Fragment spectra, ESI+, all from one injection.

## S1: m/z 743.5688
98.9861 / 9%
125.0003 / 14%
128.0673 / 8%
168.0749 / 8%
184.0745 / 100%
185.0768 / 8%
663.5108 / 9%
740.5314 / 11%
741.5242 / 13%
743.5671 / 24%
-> Tentatively the lipid SM 36:3;O3 (C41H79N2O7P, [M+H]+). RT 10.1 min.
Peak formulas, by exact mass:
125.0003 C2H6O4P+
184.0745 C5H15NO4P+
743.5671 C41H80N2O7P+ (precursor)

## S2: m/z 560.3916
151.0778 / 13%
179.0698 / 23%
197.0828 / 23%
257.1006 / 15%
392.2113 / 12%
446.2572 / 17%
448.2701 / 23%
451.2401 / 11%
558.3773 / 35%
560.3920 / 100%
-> Ion formula probably C31H55NNaO6+. A better scan would help confirm this. RT 10.2 min.

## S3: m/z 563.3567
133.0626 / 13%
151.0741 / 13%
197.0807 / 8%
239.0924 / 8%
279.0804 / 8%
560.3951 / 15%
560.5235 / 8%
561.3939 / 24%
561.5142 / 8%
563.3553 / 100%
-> Ion formula probably C30H52NaO8+. A better scan would help confirm this. RT 10.2 min.

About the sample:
Organism or sample type: Tunicata
Instrument: Bruker Maxis qTOF
Preparation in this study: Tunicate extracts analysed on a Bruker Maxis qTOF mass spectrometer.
Method: Bruker Maxis qTOF
Setting: South Africa marine collection
Material: tunicate extract
Dataset: South African Tunicate Collection
Keywords: Tunicates
